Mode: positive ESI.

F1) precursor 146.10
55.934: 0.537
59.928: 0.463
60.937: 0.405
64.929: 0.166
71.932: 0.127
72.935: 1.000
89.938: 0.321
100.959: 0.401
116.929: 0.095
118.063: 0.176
Likely inorganic or metal-containing ion. Estimated probability 0.80. Retention 7.1 min.

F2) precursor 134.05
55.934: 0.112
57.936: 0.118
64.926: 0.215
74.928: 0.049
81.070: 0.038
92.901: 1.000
Likely inorganic or metal-containing ion. Estimated probability 0.80. Retention 7.1 min.

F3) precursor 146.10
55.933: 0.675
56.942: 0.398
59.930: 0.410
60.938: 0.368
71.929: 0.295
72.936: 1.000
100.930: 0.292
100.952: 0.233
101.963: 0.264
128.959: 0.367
Likely inorganic or metal-containing ion. Estimated probability 0.80. Retention 7.1 min.

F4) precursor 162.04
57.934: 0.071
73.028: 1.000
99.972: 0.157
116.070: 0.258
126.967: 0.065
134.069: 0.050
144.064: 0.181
No confident match or formula. Retention 7.1 min.

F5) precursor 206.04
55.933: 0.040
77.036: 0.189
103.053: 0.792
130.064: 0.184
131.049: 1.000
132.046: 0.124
Likely inorganic or metal-containing ion. This scan alone may not settle the call. Estimated probability 0.78. Retention 7.1 min.

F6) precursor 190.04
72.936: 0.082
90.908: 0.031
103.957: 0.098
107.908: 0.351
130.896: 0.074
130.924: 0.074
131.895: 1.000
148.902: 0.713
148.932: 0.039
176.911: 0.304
Likely inorganic or metal-containing ion. Estimated probability 0.80. Retention 7.1 min.

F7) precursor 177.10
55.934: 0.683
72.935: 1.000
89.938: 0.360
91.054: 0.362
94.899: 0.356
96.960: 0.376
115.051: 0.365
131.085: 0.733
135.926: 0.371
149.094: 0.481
Unassigned. Retention 7.1 min.

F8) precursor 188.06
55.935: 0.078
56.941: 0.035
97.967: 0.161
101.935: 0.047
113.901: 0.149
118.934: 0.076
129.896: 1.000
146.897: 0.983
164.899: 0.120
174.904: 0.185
Likely inorganic or metal-containing ion. Estimated probability 0.80. Retention 7.1 min.

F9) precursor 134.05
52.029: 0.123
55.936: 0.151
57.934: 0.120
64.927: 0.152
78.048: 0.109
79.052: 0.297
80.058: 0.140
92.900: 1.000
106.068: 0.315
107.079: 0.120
Likely inorganic or metal-containing ion. This scan alone may not settle the call. Estimated probability 0.78. Retention 7.1 min.

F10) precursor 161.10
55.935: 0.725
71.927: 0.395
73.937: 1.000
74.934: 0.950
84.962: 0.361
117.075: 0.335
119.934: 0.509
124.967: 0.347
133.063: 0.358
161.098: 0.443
Likely inorganic or metal-containing ion. This scan alone may not settle the call. Estimated probability 0.78. Retention 7.1 min.

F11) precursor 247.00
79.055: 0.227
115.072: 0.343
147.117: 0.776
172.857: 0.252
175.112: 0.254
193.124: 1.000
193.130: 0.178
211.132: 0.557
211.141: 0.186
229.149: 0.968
Likely inorganic or metal-containing ion. This scan alone may not settle the call. Estimated probability 0.78. Retention 7.1 min.

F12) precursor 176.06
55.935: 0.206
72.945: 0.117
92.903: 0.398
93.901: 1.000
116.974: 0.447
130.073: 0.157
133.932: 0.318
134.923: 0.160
Likely inorganic or metal-containing ion. This scan alone may not settle the call. Estimated probability 0.78. Retention 7.1 min.

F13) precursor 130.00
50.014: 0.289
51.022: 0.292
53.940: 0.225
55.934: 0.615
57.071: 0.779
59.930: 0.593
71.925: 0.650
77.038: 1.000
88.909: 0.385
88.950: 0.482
Likely inorganic or metal-containing ion. Estimated probability 0.80. Retention 7.1 min.

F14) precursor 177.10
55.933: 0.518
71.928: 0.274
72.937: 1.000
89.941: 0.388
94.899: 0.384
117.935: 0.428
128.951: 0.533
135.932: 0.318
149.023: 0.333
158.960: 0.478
Likely inorganic or metal-containing ion. Estimated probability 0.80. Retention 7.2 min.

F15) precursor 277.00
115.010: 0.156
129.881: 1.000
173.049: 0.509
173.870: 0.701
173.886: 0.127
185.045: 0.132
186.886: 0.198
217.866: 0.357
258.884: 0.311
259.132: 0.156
Likely inorganic or metal-containing ion. This scan alone may not settle the call. Estimated probability 0.78. Retention 7.1 min.

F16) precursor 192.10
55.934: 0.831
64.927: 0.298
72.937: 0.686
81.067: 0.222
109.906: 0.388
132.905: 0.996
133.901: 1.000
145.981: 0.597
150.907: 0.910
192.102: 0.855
Likely inorganic or metal-containing ion. Estimated probability 0.80. Retention 7.1 min.

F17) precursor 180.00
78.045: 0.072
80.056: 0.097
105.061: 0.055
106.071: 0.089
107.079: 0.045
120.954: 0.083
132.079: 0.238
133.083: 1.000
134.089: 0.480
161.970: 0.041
Likely inorganic or metal-containing ion. This scan alone may not settle the call. Estimated probability 0.78. Retention 7.1 min.

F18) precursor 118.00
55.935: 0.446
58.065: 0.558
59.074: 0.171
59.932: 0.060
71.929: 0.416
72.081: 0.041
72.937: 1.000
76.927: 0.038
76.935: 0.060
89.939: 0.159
Likely inorganic or metal-containing ion. Estimated probability 0.80. Retention 7.1 min.

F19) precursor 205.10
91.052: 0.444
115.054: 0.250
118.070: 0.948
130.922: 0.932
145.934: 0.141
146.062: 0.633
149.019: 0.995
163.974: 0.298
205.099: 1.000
Likely inorganic or metal-containing ion. This scan alone may not settle the call. Estimated probability 0.78. Retention 7.2 min.

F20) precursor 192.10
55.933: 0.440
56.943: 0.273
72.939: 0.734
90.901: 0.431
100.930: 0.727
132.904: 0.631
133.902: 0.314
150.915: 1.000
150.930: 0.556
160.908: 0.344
Likely inorganic or metal-containing ion. Estimated probability 0.80. Retention 7.1 min.

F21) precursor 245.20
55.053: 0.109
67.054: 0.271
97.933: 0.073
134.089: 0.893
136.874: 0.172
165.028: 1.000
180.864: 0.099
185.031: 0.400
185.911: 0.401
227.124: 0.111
Likely inorganic or metal-containing ion. This scan alone may not settle the call. Estimated probability 0.78. Retention 7.2 min.

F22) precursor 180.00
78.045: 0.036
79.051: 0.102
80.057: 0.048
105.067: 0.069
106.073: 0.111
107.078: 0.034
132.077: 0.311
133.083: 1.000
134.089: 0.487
Likely inorganic or metal-containing ion. This scan alone may not settle the call. Estimated probability 0.78. Retention 7.2 min.

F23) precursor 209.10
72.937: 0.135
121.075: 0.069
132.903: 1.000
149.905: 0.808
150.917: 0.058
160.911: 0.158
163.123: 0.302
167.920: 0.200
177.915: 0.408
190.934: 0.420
Likely inorganic or metal-containing ion. Estimated probability 0.80. Retention 7.2 min.

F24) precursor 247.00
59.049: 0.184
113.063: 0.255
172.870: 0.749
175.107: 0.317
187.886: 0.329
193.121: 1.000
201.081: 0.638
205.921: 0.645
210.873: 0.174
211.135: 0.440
Likely inorganic or metal-containing ion. This scan alone may not settle the call. Estimated probability 0.78. Retention 7.2 min.

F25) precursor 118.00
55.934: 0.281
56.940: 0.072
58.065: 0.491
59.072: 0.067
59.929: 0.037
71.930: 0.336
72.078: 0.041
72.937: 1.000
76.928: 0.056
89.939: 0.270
Likely inorganic or metal-containing ion. Estimated probability 0.80. Retention 7.2 min.

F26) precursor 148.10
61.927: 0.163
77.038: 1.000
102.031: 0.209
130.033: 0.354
Likely inorganic or metal-containing ion. This scan alone may not settle the call. Estimated probability 0.75. Retention 7.1 min.

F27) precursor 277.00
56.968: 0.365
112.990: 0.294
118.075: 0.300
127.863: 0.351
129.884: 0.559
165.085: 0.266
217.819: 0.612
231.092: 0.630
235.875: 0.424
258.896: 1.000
Likely inorganic or metal-containing ion. This scan alone may not settle the call. Estimated probability 0.78. Retention 7.2 min.

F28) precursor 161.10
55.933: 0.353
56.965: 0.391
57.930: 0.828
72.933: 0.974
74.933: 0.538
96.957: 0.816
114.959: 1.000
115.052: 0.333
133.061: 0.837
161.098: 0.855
Likely inorganic or metal-containing ion. This scan alone may not settle the call. Estimated probability 0.78. Retention 7.1 min.

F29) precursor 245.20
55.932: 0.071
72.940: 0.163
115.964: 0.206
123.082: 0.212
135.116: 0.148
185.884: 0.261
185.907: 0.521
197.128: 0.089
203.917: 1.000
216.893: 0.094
Likely inorganic or metal-containing ion. This scan alone may not settle the call. Estimated probability 0.78. Retention 7.1 min.

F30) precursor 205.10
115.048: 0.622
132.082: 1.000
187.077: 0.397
Likely inorganic or metal-containing ion. This scan alone may not settle the call. Estimated probability 0.78. Retention 7.1 min.

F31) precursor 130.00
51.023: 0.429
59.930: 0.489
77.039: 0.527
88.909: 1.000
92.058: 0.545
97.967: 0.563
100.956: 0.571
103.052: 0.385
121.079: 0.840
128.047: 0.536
Likely inorganic or metal-containing ion. This scan alone may not settle the call. Estimated probability 0.78. Retention 7.2 min.

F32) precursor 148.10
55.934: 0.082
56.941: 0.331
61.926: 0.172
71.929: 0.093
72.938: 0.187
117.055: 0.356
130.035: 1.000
Likely inorganic or metal-containing ion. This scan alone may not settle the call. Estimated probability 0.77. Retention 7.1 min.

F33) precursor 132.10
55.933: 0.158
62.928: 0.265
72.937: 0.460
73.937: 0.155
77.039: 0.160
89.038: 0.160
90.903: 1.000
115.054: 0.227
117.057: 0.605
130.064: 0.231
Unassigned. The spectrum may be mixed. Retention 7.1 min.

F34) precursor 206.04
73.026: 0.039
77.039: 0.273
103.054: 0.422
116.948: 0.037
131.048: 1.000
Likely inorganic or metal-containing ion. This scan alone may not settle the call. Estimated probability 0.78. Retention 7.1 min.

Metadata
Source: Mus musculus
MS platform: ABI Sciex 5600 TripleTOF
Preparation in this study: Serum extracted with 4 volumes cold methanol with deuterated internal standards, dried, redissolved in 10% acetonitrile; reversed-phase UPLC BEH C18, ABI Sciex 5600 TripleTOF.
Genotype: wild type
Material: serum
Treatment: PCB126
Sample: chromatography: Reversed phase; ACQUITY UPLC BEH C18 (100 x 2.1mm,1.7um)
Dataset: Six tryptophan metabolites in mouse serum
